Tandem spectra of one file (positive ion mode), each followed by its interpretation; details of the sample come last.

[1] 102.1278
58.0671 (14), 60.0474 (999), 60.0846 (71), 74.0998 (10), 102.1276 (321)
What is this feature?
Best ion formula, uncertain: C6H16N+. RT = 1.1 min

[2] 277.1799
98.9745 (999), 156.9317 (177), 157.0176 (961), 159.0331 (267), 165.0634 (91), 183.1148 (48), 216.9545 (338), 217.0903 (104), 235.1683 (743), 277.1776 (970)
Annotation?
Composition C17H25O3+; not identified further. A better scan would help confirm this. Much of the strong signal is not assigned to this ion. RT = 1.1 min

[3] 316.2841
67.0628 (31), 88.1194 (28), 95.0868 (33), 97.0711 (30), 97.1022 (34), 107.1004 (31), 111.1177 (32), 119.0860 (41, C9H11+), 125.1425 (51), 141.1346 (54), 179.1533 (40), 179.1807 (30), 183.1377 (31), 214.9713 (89), 235.2484 (46), 245.2244 (178), 253.2592 (48), 263.2399 (190), 281.2462 (999, C18H33O2+), 299.2209 (78), 299.2557 (330), 299.2793 (124)
Which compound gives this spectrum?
[M+NH4]+ of C18H34O3; best candidate, uncertain: FA 18:1+1O, CCCCCCCCC1OC1CCCCCCCC(=O)O. A better scan would help confirm this. RT = 1.1 min.
Possible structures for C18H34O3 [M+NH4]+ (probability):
FA 18:1+1O, CCCCCCCCC1OC1CCCCCCCC(=O)O 54%
14-(3-ethyloxiran-2-yl)tetradecanoic acid, CCC1OC1CCCCCCCCCCCCCC(=O)O 4%
12-Oxooctadecanoic acid, CCCCCCC(=O)CCCCCCCCCCC(=O)O 3%
other 39%

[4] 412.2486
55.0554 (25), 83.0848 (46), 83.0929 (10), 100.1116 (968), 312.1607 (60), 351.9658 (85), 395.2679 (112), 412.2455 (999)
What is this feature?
Tentative formulas, best first: C25H34NO4+ 0.59. If right, neutral C25H33NO4, [M+H]+. If C25H34NO4+: main product ions: 312.1607 C19H22NO3+, 100.1116 C6H14N+, 83.0848 C6H11+. RT = 1.1 min

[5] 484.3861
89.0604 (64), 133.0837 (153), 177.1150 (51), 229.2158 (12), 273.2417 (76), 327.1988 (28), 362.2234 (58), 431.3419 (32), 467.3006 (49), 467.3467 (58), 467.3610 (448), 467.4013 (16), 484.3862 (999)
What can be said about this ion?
Losses from the precursor: NH3 to 467.3610. Low-mass fragments fit 89.0604 C4H9O2+. Tentative formulas, best first: C23H55N3O5P+ 0.81. RT = 1.1 min

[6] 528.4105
57.0728 (10), 85.1044 (12), 89.0610 (46), 99.1178 (13), 133.0857 (58, C6H13O3+), 177.1150 (42, C11H15NO+•), 229.2140 (15), 229.2318 (6), 273.2437 (25), 371.2142 (37), 387.2502 (103), 387.2999 (7), 423.3321 (7), 467.3540 (8), 468.2088 (8), 509.7498 (17), 511.3428 (13), 511.3842 (348, C26H55O9+), 511.4173 (17), 528.4099 (999, C26H58NO9+ precursor)
Annotation?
Tentatively CCCCCCCCCCOCCOCCOCCOCCOCCOCCOCCOCCO or a related isomer (C26H54O9, [M+NH4]+). A better scan would help confirm this. RT = 1.1 min.
Possible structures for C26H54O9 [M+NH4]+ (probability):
CCCCCCCCCCOCCOCCOCCOCCOCCOCCOCCOCCO 51%
other 49%

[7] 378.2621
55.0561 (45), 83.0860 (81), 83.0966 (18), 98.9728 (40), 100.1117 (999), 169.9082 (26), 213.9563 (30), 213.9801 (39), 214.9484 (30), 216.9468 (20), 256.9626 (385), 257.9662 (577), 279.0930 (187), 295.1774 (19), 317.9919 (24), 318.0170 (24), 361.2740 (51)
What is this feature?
C22H36NO4+; most likely C22H35NO4 as [M+H]+. No structure assigned. RT = 1.1 min

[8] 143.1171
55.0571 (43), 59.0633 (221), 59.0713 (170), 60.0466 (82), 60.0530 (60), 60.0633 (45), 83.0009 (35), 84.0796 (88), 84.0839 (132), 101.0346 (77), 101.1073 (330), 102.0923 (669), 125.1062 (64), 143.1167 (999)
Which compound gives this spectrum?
Best ion formula, uncertain: C7H15N2O+. This spectrum alone may not be enough to confirm it. RT = 1.2 min

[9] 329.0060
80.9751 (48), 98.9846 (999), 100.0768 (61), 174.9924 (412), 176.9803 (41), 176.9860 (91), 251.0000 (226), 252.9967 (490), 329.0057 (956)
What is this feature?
Best ion formula, uncertain: C9H19Cl3O4P+. The selected precursor is its M+2 isotope peak. RT = 1.2 min

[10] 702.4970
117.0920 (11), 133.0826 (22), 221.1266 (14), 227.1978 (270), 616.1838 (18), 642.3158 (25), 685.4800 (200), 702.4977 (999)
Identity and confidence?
Best ion formula, uncertain: C34H72NO13+. A better scan would help confirm this. RT = 1.3 min

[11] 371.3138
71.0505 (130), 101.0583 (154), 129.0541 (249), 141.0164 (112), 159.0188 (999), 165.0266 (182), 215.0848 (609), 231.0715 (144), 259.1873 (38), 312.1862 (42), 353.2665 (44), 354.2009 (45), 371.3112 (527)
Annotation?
Composition C22H43O4+; not identified further. A better scan would help confirm this. RT = 1.3 min

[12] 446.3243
257.1837 (57), 387.2513 (999, C22H36NaO4+), 411.2906 (36), 428.2133 (56), 431.1756 (93), 446.3237 (428, C25H45NNaO4+ precursor)
Annotation?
A weak lead: CAR 18:2, C25H45NO4, [M+Na]+. RT = 1.3 min

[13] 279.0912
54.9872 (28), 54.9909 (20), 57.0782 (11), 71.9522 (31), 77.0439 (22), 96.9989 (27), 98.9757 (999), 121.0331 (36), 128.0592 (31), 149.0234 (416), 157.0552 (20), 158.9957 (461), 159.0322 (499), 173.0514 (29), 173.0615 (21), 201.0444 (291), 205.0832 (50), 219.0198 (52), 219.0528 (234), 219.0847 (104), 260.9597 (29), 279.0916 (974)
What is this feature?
Likely metal adduct ion. RT = 1.4 min

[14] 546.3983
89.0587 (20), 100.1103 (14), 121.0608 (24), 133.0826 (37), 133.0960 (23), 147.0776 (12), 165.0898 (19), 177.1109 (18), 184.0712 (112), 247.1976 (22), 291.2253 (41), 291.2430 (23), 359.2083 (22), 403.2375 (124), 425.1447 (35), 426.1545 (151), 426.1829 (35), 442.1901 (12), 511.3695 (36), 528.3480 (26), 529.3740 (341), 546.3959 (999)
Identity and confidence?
Low-mass fragments fit 133.0960 C5H13N2O2+, 89.0587 C4H9O2+. RT = 1.4 min

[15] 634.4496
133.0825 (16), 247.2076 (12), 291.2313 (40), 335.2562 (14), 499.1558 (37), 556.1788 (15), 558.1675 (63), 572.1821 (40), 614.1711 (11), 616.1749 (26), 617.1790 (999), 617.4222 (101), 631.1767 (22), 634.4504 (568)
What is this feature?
Composition C33H64NO10+; not identified further. A better scan would help confirm this. Much of the strong signal is not assigned to this ion. RT = 1.4 min

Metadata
Sample origin: Homo sapiens
This injection: material: plasma
Dataset: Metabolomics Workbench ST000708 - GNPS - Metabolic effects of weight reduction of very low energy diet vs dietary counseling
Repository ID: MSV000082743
